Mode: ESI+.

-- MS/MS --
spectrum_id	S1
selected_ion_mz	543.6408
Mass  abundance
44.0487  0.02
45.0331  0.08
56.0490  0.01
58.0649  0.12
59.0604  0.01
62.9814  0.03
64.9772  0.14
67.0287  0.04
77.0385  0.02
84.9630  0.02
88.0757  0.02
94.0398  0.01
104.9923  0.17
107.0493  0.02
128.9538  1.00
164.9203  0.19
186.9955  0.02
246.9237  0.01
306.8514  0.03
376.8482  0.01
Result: Low-mass fragments fit 58.0649 C3H8N+, 45.0331 C2H5O+. Retention 1.7 min.

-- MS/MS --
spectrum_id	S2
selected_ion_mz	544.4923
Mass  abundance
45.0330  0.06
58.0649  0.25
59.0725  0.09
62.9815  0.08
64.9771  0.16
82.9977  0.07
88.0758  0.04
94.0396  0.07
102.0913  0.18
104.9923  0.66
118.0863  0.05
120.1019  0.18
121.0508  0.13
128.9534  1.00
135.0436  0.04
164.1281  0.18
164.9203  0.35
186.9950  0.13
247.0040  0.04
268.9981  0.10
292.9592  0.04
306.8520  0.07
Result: Low-mass fragments fit 164.1281 C7H18NO3+, 120.1019 C5H14NO2+, 102.0913 C5H12NO+, 94.0396 C4H4N3+, 58.0649 C3H8N+. Retention 1.7 min.

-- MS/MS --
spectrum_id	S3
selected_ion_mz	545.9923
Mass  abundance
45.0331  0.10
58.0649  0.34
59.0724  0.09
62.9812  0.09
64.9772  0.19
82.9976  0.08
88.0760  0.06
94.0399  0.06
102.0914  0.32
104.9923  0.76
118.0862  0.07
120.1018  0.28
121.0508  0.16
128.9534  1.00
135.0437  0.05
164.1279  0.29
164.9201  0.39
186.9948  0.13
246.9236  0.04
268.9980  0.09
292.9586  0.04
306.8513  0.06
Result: Low-mass fragments fit 164.1279 C7H18NO3+, 120.1018 C5H14NO2+, 118.0862 C5H12NO2+, 102.0914 C5H12NO+, 94.0399 C4H4N3+, 88.0760 C4H10NO+, 58.0649 C3H8N+, 45.0331 C2H5O+. Retention 1.7 min.

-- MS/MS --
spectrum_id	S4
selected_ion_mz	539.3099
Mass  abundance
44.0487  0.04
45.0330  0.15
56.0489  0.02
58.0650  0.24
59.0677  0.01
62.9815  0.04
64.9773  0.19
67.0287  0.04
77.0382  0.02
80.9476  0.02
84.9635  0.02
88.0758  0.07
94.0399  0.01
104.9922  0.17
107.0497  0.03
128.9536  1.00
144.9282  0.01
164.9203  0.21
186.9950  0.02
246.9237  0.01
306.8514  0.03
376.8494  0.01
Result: Low-mass fragments fit 88.0758 C4H10NO+, 58.0650 C3H8N+. Retention 1.7 min.

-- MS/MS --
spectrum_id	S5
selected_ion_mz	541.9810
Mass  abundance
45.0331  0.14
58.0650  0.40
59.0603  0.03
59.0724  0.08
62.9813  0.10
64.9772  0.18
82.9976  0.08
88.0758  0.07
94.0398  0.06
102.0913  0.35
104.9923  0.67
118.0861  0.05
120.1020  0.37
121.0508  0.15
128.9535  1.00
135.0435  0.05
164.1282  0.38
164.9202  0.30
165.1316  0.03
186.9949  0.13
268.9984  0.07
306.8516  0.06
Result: Low-mass fragments fit 164.1282 C7H18NO3+, 120.1020 C5H14NO2+, 118.0861 C5H12NO2+, 102.0913 C5H12NO+, 94.0398 C4H4N3+, 88.0758 C4H10NO+, 58.0650 C3H8N+, 45.0331 C2H5O+. Retention 1.7 min.

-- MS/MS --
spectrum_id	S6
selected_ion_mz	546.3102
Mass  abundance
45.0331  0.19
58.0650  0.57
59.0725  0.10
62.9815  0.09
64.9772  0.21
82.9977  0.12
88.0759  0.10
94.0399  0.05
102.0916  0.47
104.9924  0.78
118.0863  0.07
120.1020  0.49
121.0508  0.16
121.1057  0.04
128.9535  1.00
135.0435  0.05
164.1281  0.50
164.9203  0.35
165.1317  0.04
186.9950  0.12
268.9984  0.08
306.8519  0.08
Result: Low-mass fragments fit 164.1281 C7H18NO3+, 120.1020 C5H14NO2+, 118.0863 C5H12NO2+, 102.0916 C5H12NO+, 94.0399 C4H4N3+, 88.0759 C4H10NO+, 58.0650 C3H8N+, 45.0331 C2H5O+. Retention 1.7 min.

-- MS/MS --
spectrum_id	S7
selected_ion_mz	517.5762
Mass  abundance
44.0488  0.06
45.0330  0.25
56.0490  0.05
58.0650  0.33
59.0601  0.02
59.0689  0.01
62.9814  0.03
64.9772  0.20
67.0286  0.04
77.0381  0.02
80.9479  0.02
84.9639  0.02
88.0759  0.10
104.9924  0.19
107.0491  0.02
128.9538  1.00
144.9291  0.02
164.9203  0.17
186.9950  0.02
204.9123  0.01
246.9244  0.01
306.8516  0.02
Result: Low-mass fragments fit 88.0759 C4H10NO+, 58.0650 C3H8N+, 56.0490 C3H6N+. Retention 1.7 min.

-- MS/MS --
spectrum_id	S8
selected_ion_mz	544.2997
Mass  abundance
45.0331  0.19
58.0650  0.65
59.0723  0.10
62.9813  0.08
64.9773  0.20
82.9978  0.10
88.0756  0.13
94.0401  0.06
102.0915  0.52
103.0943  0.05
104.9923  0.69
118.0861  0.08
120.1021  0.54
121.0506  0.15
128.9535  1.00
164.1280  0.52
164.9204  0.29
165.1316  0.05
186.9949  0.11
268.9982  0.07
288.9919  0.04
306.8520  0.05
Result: Low-mass fragments fit 164.1280 C7H18NO3+, 120.1021 C5H14NO2+, 118.0861 C5H12NO2+, 102.0915 C5H12NO+, 94.0401 C4H4N3+, 88.0756 C4H10NO+, 58.0650 C3H8N+, 45.0331 C2H5O+. Retention 1.7 min.

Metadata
Study organism: Water
Preparation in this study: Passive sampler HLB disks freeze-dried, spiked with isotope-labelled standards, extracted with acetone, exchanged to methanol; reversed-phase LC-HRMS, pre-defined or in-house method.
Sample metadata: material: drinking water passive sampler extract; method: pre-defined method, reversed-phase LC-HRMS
